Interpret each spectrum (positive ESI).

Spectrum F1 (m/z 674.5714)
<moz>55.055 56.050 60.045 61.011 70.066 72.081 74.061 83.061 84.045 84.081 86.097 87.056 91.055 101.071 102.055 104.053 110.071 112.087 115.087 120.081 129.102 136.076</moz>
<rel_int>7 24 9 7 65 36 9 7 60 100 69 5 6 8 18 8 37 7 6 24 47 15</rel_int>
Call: Small ions: 120.081 C8H10N+, 110.071 C5H8N3+, 86.097 C5H12N+, 84.081 C5H10N+, 84.045 C4H6NO+, 72.081 C4H10N+, 70.066 C4H8N+, 56.050 C3H6N+. Often a marker: 120.081 (phenylalanine immonium), 110.071 (histidine immonium), 86.097 (leucine or isoleucine immonium); isomers are possible. tR 366 s.

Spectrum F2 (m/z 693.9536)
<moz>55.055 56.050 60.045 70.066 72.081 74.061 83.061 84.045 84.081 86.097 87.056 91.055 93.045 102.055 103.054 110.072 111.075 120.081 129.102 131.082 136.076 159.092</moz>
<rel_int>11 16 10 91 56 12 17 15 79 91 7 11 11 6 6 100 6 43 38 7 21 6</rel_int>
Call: Small ions: 136.076 C8H10NO+, 120.081 C8H10N+, 110.072 C5H8N3+, 86.097 C5H12N+, 84.081 C5H10N+, 83.061 C4H7N2+, 72.081 C4H10N+, 70.066 C4H8N+. Often a marker: 136.076 (tyrosine immonium), 120.081 (phenylalanine immonium), 110.072 (histidine immonium); isomers are possible. tR 360 s.

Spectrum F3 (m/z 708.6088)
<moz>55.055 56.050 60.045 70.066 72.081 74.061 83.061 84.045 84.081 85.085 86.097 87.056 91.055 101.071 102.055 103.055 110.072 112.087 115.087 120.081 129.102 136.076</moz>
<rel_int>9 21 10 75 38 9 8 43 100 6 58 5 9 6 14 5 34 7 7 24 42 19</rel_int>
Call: Small ions: 120.081 C8H10N+, 110.072 C5H8N3+, 86.097 C5H12N+, 84.081 C5H10N+, 84.045 C4H6NO+, 72.081 C4H10N+, 70.066 C4H8N+, 56.050 C3H6N+. Often a marker: 120.081 (phenylalanine immonium), 110.072 (histidine immonium), 86.097 (leucine or isoleucine immonium); isomers are possible. tR 366 s.

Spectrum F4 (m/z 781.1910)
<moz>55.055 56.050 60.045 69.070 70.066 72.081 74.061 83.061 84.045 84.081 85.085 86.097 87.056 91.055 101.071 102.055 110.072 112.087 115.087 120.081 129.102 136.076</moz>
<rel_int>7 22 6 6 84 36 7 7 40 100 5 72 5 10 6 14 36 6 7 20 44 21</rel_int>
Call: Small ions: 120.081 C8H10N+, 110.072 C5H8N3+, 86.097 C5H12N+, 84.081 C5H10N+, 84.045 C4H6NO+, 72.081 C4H10N+, 70.066 C4H8N+, 56.050 C3H6N+. Often a marker: 120.081 (phenylalanine immonium), 110.072 (histidine immonium), 86.097 (leucine or isoleucine immonium); isomers are possible. tR 363 s.

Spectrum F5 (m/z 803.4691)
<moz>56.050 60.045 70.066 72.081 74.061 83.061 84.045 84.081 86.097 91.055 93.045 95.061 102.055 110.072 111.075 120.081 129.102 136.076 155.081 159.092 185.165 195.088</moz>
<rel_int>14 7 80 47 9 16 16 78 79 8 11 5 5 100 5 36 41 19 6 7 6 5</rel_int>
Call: Small ions: 120.081 C8H10N+, 110.072 C5H8N3+, 86.097 C5H12N+, 84.081 C5H10N+, 84.045 C4H6NO+, 83.061 C4H7N2+, 72.081 C4H10N+, 70.066 C4H8N+. Often a marker: 120.081 (phenylalanine immonium), 110.072 (histidine immonium), 86.097 (leucine or isoleucine immonium); isomers are possible. tR 361 s.

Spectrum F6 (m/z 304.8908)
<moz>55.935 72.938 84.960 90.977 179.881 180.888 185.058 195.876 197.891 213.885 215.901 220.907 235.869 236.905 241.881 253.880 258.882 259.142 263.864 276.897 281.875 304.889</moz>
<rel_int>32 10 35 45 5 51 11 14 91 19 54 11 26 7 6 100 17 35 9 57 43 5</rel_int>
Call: Reads as inorganic or metal-containing ion. tR 378 s.

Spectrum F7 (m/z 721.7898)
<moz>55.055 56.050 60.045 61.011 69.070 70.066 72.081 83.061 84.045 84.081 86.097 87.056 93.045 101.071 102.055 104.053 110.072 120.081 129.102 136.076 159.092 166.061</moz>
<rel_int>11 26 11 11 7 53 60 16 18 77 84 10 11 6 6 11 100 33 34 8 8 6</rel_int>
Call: Small ions: 120.081 C8H10N+, 110.072 C5H8N3+, 86.097 C5H12N+, 84.081 C5H10N+, 84.045 C4H6NO+, 72.081 C4H10N+, 70.066 C4H8N+, 56.050 C3H6N+. Often a marker: 120.081 (phenylalanine immonium), 110.072 (histidine immonium), 86.097 (leucine or isoleucine immonium); isomers are possible. tR 360 s.

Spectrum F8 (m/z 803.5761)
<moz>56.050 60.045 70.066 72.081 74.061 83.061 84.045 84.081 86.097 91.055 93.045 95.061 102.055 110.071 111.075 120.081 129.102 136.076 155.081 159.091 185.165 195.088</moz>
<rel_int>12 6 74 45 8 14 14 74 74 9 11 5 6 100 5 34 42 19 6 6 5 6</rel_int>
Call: Small ions: 120.081 C8H10N+, 110.071 C5H8N3+, 86.097 C5H12N+, 84.081 C5H10N+, 84.045 C4H6NO+, 83.061 C4H7N2+, 72.081 C4H10N+, 70.066 C4H8N+. Often a marker: 120.081 (phenylalanine immonium), 110.071 (histidine immonium), 86.097 (leucine or isoleucine immonium); isomers are possible. tR 364 s.

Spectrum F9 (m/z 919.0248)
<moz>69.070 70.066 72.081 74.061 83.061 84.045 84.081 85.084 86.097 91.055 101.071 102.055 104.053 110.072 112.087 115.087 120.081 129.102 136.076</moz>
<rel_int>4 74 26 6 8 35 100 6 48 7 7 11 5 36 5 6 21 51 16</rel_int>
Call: Small ions: 120.081 C8H10N+, 110.072 C5H8N3+, 102.055 C4H8NO2+, 86.097 C5H12N+, 84.081 C5H10N+, 84.045 C4H6NO+, 72.081 C4H10N+, 70.066 C4H8N+. Often a marker: 120.081 (phenylalanine immonium), 110.072 (histidine immonium), 86.097 (leucine or isoleucine immonium); isomers are possible. tR 364 s.

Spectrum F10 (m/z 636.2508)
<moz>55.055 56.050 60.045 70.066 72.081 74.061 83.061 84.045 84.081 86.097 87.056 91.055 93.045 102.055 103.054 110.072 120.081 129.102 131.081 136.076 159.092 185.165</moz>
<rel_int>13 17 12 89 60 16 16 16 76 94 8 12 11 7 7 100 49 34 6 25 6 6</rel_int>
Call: Small ions: 136.076 C8H10NO+, 120.081 C8H10N+, 110.072 C5H8N3+, 86.097 C5H12N+, 84.081 C5H10N+, 72.081 C4H10N+, 70.066 C4H8N+, 56.050 C3H6N+. Often a marker: 136.076 (tyrosine immonium), 120.081 (phenylalanine immonium), 110.072 (histidine immonium); isomers are possible. tR 360 s.

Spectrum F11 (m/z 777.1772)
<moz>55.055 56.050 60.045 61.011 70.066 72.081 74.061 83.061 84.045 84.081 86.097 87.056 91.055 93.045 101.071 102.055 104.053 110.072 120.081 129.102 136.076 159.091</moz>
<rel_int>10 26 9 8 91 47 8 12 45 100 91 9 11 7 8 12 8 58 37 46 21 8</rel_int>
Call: Small ions: 120.081 C8H10N+, 110.072 C5H8N3+, 86.097 C5H12N+, 84.081 C5H10N+, 84.045 C4H6NO+, 72.081 C4H10N+, 70.066 C4H8N+, 56.050 C3H6N+. Often a marker: 120.081 (phenylalanine immonium), 110.072 (histidine immonium), 86.097 (leucine or isoleucine immonium); isomers are possible. tR 360 s.

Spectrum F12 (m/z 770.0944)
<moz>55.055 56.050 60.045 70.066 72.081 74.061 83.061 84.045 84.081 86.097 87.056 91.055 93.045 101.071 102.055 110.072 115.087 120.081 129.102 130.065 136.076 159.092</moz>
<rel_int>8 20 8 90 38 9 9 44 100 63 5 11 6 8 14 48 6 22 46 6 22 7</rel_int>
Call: Small ions: 120.081 C8H10N+, 110.072 C5H8N3+, 86.097 C5H12N+, 84.081 C5H10N+, 84.045 C4H6NO+, 72.081 C4H10N+, 70.066 C4H8N+, 56.050 C3H6N+. Often a marker: 120.081 (phenylalanine immonium), 110.072 (histidine immonium), 86.097 (leucine or isoleucine immonium); isomers are possible. tR 366 s.

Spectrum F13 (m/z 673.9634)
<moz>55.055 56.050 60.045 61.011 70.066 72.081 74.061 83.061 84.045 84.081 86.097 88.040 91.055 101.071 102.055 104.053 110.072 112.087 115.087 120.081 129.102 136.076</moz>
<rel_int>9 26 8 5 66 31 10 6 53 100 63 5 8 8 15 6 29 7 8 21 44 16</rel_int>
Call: Small ions: 120.081 C8H10N+, 110.072 C5H8N3+, 86.097 C5H12N+, 84.081 C5H10N+, 84.045 C4H6NO+, 72.081 C4H10N+, 70.066 C4H8N+, 56.050 C3H6N+. Often a marker: 120.081 (phenylalanine immonium), 110.072 (histidine immonium), 86.097 (leucine or isoleucine immonium); isomers are possible. tR 365 s.

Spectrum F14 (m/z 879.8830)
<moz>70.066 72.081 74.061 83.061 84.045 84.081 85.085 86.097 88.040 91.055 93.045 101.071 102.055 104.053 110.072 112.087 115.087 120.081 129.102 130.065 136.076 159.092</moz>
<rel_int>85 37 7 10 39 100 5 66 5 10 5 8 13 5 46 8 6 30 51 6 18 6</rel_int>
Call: Small ions: 120.081 C8H10N+, 110.072 C5H8N3+, 102.055 C4H8NO2+, 86.097 C5H12N+, 84.081 C5H10N+, 84.045 C4H6NO+, 72.081 C4H10N+, 70.066 C4H8N+. Often a marker: 120.081 (phenylalanine immonium), 110.072 (histidine immonium), 86.097 (leucine or isoleucine immonium); isomers are possible. tR 362 s.

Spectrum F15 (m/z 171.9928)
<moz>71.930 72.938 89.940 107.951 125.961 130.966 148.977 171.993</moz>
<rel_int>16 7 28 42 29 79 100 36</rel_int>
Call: Reads as inorganic or metal-containing ion. tR 359 s.

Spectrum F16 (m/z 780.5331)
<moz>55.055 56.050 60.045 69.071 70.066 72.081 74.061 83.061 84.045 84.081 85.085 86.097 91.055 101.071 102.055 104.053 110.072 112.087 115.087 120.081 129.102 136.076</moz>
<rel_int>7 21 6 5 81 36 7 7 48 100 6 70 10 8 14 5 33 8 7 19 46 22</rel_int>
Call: Small ions: 120.081 C8H10N+, 110.072 C5H8N3+, 86.097 C5H12N+, 84.081 C5H10N+, 84.045 C4H6NO+, 72.081 C4H10N+, 70.066 C4H8N+, 56.050 C3H6N+. Often a marker: 120.081 (phenylalanine immonium), 110.072 (histidine immonium), 86.097 (leucine or isoleucine immonium); isomers are possible. tR 364 s.

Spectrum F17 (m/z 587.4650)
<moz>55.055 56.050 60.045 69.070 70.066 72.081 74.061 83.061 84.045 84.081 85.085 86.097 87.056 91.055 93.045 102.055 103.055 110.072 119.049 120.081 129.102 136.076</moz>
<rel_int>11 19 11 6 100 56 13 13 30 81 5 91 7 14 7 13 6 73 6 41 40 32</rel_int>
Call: Small ions: 120.081 C8H10N+, 110.072 C5H8N3+, 86.097 C5H12N+, 84.081 C5H10N+, 84.045 C4H6NO+, 72.081 C4H10N+, 70.066 C4H8N+, 56.050 C3H6N+. Often a marker: 120.081 (phenylalanine immonium), 110.072 (histidine immonium), 86.097 (leucine or isoleucine immonium); isomers are possible. tR 361 s.

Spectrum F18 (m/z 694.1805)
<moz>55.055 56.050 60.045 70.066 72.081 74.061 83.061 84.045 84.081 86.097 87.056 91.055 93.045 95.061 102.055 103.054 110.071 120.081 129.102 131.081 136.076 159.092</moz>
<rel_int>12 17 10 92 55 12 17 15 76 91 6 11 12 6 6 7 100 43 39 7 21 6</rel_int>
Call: Small ions: 120.081 C8H10N+, 110.071 C5H8N3+, 86.097 C5H12N+, 84.081 C5H10N+, 83.061 C4H7N2+, 72.081 C4H10N+, 70.066 C4H8N+, 56.050 C3H6N+. Often a marker: 120.081 (phenylalanine immonium), 110.071 (histidine immonium), 86.097 (leucine or isoleucine immonium); isomers are possible. tR 361 s.

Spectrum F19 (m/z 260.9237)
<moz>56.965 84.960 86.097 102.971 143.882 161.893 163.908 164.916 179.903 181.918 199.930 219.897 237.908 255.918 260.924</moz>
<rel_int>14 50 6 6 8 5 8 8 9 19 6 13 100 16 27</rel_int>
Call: Reads as inorganic or metal-containing ion. tR 370 s.

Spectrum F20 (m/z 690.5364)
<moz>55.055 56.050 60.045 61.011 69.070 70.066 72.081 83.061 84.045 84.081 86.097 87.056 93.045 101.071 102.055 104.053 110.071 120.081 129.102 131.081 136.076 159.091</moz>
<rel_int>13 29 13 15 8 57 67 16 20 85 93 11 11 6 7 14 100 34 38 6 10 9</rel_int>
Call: Small ions: 120.081 C8H10N+, 110.071 C5H8N3+, 86.097 C5H12N+, 84.081 C5H10N+, 84.045 C4H6NO+, 72.081 C4H10N+, 70.066 C4H8N+, 56.050 C3H6N+. Often a marker: 120.081 (phenylalanine immonium), 110.071 (histidine immonium), 86.097 (leucine or isoleucine immonium); isomers are possible. tR 361 s.

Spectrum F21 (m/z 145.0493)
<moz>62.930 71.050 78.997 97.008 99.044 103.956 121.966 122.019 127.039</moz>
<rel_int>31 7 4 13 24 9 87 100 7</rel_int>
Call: Fragments: 99.044 C5H7O2+, 71.050 C4H7O+. The ion is C6H9O4+. Much of the strong signal is not assigned to this ion. tR 377 s.

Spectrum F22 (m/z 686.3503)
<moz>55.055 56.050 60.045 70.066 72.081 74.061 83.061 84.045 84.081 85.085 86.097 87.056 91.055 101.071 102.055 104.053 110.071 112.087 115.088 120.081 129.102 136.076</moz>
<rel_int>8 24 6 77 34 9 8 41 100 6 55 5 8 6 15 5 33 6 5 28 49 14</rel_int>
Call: Small ions: 120.081 C8H10N+, 110.071 C5H8N3+, 86.097 C5H12N+, 84.081 C5H10N+, 84.045 C4H6NO+, 72.081 C4H10N+, 70.066 C4H8N+, 56.050 C3H6N+. Often a marker: 120.081 (phenylalanine immonium), 110.071 (histidine immonium), 86.097 (leucine or isoleucine immonium); isomers are possible. tR 367 s.

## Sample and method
Instrument: Q Exactive Plus
This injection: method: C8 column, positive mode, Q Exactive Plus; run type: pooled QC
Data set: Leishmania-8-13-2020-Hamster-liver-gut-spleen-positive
